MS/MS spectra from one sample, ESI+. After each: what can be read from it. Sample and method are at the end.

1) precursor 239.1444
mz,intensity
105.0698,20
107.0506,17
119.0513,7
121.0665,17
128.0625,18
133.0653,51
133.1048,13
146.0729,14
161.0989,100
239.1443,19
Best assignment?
Best ion formula, uncertain: C17H19O+. This scan alone may not settle the call. RT 6.8 min.

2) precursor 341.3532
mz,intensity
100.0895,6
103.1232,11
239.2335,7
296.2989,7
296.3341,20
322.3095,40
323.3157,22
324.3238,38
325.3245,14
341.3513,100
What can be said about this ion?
Best ion formula, uncertain: C21H45N2O+. RT 6.1 min.

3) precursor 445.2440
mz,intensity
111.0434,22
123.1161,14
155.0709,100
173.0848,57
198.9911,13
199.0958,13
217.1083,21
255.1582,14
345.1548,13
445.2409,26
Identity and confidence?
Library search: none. Formula: undetermined. RT 5.4 min.

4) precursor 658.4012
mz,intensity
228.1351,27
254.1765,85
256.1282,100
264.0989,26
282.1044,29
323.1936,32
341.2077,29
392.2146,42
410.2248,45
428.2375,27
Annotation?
Best ion formula, uncertain: C31H56N5O10+. Class: Peptidomimetics. Confidence 0.79. RT 5.4 min.
Assigned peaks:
- m/z 410.2248 C15H32N5O8+
- m/z 392.2146 C15H30N5O7+
- m/z 341.2077 C17H29N2O5+
- m/z 323.1936 C12H27N4O6+
- m/z 264.0989 C12H14N3O4+
- m/z 256.1282 C11H18N3O4+
- m/z 254.1765 C14H24NO3+
- m/z 228.1351 C10H18N3O3+

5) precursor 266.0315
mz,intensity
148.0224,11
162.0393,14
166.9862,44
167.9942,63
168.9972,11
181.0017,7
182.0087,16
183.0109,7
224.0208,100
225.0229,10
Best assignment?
[M+H]+ of C12H11NO2S2, probably 3-(1,3-Benzothiazol-2-ylthio)pentane-2,4-dione, CC(=O)C(Sc1nc2ccccc2s1)C(C)=O. Confidence 0.73. RT 5.7 min.
Possible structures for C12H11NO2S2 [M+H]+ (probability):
- 0.73 3-(1,3-Benzothiazol-2-ylthio)pentane-2,4-dione, CC(=O)C(Sc1nc2ccccc2s1)C(C)=O
- 0.27 not listed
Assigned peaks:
- m/z 224.0208 C10H10NOS2+ (C2H2O lost)
- m/z 182.0087 C8H8NS2+ (C4H4O2 lost)
- m/z 167.9942 C7H6NS2+ (piece *Sc1nc2ccccc2s1)
- m/z 166.9862 C7H5NS2+•
- m/z 148.0224 C8H6NS+

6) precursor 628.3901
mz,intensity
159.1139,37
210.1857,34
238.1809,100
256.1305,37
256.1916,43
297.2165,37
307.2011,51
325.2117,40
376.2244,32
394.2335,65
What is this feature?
Best ion formula, uncertain: C30H54N5O9+. Confidence 0.65. RT 5.7 min.
Possible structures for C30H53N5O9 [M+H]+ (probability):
- 0.47 Stephensiolide C, CCCCCCCCCC(=O)NC1C(=O)NC(CO)C(=O)NC(CO)C(=O)NC(C(C)C)C(=O)NC(C(C)C)C(=O)OC1C
- 0.53 not listed
Assigned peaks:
- m/z 394.2335 C20H32N3O5+
- m/z 376.2244 C20H30N3O4+
- m/z 325.2117 C17H29N2O4+
- m/z 307.2011 C17H27N2O3+
- m/z 297.2165 C16H29N2O3+
- m/z 256.1916 C14H26NO3+
- m/z 256.1305 C11H18N3O4+
- m/z 238.1809 C14H24NO2+
- m/z 210.1857 C13H24NO+
- m/z 159.1139 C7H15N2O2+

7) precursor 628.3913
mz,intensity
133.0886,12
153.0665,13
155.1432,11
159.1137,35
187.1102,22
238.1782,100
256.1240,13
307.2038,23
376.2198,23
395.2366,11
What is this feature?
Likely formula C30H53N5O9 ([M+H]+, ion C30H54N5O9+). Confidence 0.75. RT 5.2 min.
Possible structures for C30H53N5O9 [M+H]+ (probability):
- 0.39 Stephensiolide C, CCCCCCCCCC(=O)NC1C(=O)NC(CO)C(=O)NC(CO)C(=O)NC(C(C)C)C(=O)NC(C(C)C)C(=O)OC1C
- 0.61 not listed
Assigned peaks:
- m/z 395.2366 C17H35N2O8+
- m/z 376.2198 C15H30N5O6+
- m/z 256.1240 C6H18N5O6+
- m/z 238.1782 C9H24N3O4+
- m/z 187.1102 C11H13N3+•
- m/z 159.1137 C7H15N2O2+
- m/z 155.1432 C10H19O+
- m/z 153.0665 C7H9N2O2+
- m/z 133.0886 C9H11N+•

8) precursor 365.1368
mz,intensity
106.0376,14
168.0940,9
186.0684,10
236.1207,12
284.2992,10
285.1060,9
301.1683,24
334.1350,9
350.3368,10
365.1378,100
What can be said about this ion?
Best ion formula, uncertain: C20H22NaO5+. This ion alone may not settle the call. RT 6.3 min.

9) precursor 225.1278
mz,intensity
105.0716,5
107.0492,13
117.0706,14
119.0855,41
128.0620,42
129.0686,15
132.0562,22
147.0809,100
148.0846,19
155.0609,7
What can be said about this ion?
Likely formula C16H16O ([M+H]+, ion C16H17O+). Confidence 0.87. RT 6.8 min.
Assigned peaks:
- m/z 147.0809 C10H11O+ (C6H6 lost)
- m/z 132.0562 C9H8O+•
- m/z 128.0620 C10H8+•
- m/z 119.0855 C9H11+
- m/z 117.0706 C9H9+
- m/z 107.0492 C7H7O+

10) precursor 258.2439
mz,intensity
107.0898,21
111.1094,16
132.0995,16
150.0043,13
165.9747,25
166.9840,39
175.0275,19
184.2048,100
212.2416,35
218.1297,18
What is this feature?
Composition C15H32NO2+; not identified further. This scan alone may not settle the call. Some main peaks are unassigned, so the spectrum may be mixed. RT 5.2 min.

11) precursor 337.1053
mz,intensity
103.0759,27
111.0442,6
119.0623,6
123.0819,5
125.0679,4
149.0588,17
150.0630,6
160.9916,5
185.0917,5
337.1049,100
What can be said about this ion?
Best ion formula, uncertain: C18H18NaO5+. This scan alone may not settle the call. RT 5.6 min.

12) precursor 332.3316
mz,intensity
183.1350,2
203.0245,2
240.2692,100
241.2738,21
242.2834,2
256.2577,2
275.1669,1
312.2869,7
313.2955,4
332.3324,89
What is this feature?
Likely Benzyl-dimethyl-tetradecylammonium, CCCCCCCCCCCCCC[N+](C)(C)Cc1ccccc1 or a close isomer (C23H42N, [M]+). Class: Benzene and substituted derivatives. This scan alone may not settle the call. Confidence 0.87. RT 6.6 min.
Possible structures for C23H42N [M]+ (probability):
- 0.35 Benzyl-dimethyl-tetradecylammonium, CCCCCCCCCCCCCC[N+](C)(C)Cc1ccccc1
- 0.65 not listed
Assigned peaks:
- m/z 332.3324 precursor
- m/z 240.2692 C16H34N+ (C7H8 lost)

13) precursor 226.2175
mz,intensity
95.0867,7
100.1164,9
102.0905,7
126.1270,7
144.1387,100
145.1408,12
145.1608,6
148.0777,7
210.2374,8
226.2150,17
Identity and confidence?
Likely formula C14H27NO ([M+H]+, ion C14H28NO+). This scan alone may not settle the call. Confidence 0.80. RT 5.8 min.
Possible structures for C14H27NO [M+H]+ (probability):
- 0.10 N-(cyclopentylmethyl)octanamide, CCCCCCCC(=O)NCC1CCCC1
- 0.04 N-cyclohexyloctanamide, CCCCCCCC(=O)NC1CCCCC1
- 0.86 not listed
Assigned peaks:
- m/z 226.2150 precursor
- m/z 144.1387 C8H18NO+ (C6H10 lost)
- m/z 126.1270 C8H16N+
- m/z 102.0905 C5H12NO+
- m/z 95.0867 C7H11+

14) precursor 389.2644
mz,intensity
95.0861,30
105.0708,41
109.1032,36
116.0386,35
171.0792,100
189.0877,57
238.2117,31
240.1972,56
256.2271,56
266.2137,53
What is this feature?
Best ion formula, uncertain: C19H37N2O6+. RT 5.2 min.

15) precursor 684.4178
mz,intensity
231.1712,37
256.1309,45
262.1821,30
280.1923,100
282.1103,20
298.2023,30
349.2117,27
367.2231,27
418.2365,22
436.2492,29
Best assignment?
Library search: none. Formula: undetermined. RT 5.7 min.

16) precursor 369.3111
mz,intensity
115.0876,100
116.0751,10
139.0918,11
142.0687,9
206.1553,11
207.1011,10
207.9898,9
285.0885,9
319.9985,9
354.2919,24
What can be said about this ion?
Likely formula C21H40N2O3 ([M+H]+, ion C21H41N2O3+). Class: Carboxylic acids and derivatives. Confidence 0.82. RT 5.3 min.
Assigned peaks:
- m/z 115.0876 C5H11N2O+

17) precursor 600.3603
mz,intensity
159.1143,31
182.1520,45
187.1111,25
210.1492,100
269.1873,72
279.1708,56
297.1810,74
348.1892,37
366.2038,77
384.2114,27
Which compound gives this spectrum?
Likely formula C28H49N5O9 ([M+H]+, ion C28H50N5O9+). Confidence 0.75. RT 5.1 min.
Possible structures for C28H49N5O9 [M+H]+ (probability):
- 0.44 Stephensiolide A, CCCCCCCC(=O)NC1C(=O)NC(CO)C(=O)NC(CO)C(=O)NC(C(C)C)C(=O)NC(C(C)C)C(=O)OC1C
- 0.56 not listed
Assigned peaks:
- m/z 366.2038 C18H28N3O5+
- m/z 348.1892 C13H26N5O6+
- m/z 297.1810 C15H25N2O4+
- m/z 279.1708 C15H23N2O3+
- m/z 269.1873 C14H25N2O3+
- m/z 210.1492 C12H20NO2+
- m/z 187.1111 C13H15O+

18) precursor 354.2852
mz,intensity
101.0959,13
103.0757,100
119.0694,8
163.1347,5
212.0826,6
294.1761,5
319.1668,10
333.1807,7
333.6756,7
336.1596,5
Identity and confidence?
Best ion formula, uncertain: C17H40NO6+. This scan alone may not settle the call. Confidence 0.68. RT 5.6 min.
Possible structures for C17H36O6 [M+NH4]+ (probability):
- 0.28 CCCCOCCOCCOCOCCOCCOCCCC
- 0.72 not listed
Assigned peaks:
- m/z 119.0694 C5H11O3+
- m/z 103.0757 C5H11O2+
- m/z 101.0959 C6H13O+

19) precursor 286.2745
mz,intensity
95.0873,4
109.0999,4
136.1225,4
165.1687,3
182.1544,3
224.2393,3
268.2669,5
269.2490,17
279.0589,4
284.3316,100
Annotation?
Best ion formula, uncertain: C17H36NO2+. Some main peaks are unassigned, so the spectrum may be mixed. RT 6.6 min.

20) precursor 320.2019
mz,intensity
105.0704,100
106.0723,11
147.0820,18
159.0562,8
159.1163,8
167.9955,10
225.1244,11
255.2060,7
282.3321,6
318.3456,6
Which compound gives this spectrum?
Best ion formula, uncertain: C22H26NO+. This scan alone may not settle the call. Confidence 0.80. RT 6.8 min.
Assigned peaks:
- m/z 159.1163 C12H15+
- m/z 105.0704 C8H9+

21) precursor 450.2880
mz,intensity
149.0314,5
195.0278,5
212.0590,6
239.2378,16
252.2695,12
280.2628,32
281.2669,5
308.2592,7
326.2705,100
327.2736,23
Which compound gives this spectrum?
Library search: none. Tentative formulas, best first: C22H44NO6S+, score 0.38. RT 6.0 min.

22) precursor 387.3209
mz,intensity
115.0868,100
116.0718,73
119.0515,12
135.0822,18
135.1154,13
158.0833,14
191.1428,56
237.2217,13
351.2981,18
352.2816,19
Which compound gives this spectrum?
Tentatively 3-hydroxyhexadecanoyl ornithine, CCCCCCCCCCCCCC(O)CC(=O)NC(CCCN)C(=O)O or a related isomer (C21H42N2O4, [M+H]+). Confidence 0.58. RT 5.5 min.
Assigned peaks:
- m/z 237.2217 C16H29O+
- m/z 191.1428 C13H19O+
- m/z 116.0718 C5H10NO2+
- m/z 115.0868 C5H11N2O+

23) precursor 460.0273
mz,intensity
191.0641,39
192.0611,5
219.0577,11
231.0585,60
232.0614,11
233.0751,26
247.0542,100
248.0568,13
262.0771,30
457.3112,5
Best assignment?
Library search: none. Formula: undetermined. RT 6.8 min.

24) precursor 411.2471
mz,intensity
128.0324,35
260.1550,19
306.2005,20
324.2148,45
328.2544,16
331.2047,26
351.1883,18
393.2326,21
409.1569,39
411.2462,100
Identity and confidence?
Best ion formula, uncertain: C19H36N2NaO6+. This ion alone may not settle the call. Confidence 0.81. RT 5.2 min.
Assigned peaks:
- m/z 411.2462 precursor
- m/z 351.1883 C16H28N2NaO5+ (C3H8O lost)
- m/z 128.0324 C3H7NNaO3+

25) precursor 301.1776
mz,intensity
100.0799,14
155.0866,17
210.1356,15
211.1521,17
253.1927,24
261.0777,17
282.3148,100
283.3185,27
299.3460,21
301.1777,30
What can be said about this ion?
Best ion formula, uncertain: C17H26NaO3+. This ion alone may not settle the call. Some main peaks are unassigned, so the spectrum may be mixed. RT 5.7 min.

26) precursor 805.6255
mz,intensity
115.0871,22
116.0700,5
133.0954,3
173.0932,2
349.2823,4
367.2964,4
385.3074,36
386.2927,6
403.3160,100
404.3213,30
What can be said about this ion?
The ion at 403.3160 would be the monomer if this is a proton-bound dimer. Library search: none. Formula: undetermined. Small ions: 116.0700 C5H10NO2+, 115.0871 C5H11N2O+. RT 5.2 min.

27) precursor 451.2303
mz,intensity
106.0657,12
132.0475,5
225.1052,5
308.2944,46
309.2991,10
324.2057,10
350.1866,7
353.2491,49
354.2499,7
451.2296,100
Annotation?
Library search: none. Formula: undetermined. Small ions: 106.0657 C7H8N+. RT 5.8 min.

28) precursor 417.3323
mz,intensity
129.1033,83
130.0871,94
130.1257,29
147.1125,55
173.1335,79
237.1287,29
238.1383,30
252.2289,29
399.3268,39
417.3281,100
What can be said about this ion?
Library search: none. Tentative formulas, best first: C22H45N2O5+, score 0.10. Small ions: 173.1335 C13H17+, 147.1125 C6H15N2O2+, 130.0871 C6H12NO2+, 129.1033 C6H13N2O+. RT 5.3 min.

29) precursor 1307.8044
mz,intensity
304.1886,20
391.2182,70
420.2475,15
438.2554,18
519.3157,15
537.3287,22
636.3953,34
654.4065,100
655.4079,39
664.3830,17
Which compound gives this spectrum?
Best ion formula, uncertain: C64H111N10O18+. This ion alone may not settle the call. Some main peaks are unassigned, so the spectrum may be mixed. RT 6.0 min.

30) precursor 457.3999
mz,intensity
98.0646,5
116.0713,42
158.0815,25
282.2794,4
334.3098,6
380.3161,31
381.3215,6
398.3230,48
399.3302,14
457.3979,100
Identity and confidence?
Best ion formula, uncertain: C26H53N2O4+. Confidence 0.51. RT 6.0 min.
Assigned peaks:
- m/z 457.3979 precursor
- m/z 380.3161 C23H42NO3+ (C3H11NO lost)
- m/z 282.2794 C18H36NO+
- m/z 158.0815 C7H12NO3+
- m/z 116.0713 C5H10NO2+

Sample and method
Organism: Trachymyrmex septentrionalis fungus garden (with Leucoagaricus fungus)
Instrument: maXis
Method: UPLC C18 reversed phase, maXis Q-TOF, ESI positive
Extract: dichloromethane-methanol 2:1
Setting: North Carolina (colony collection site)
Health: healthy
Latitude and longitude as deposited: 34.58 N, 78.45 W
Material: fungus garden
Study: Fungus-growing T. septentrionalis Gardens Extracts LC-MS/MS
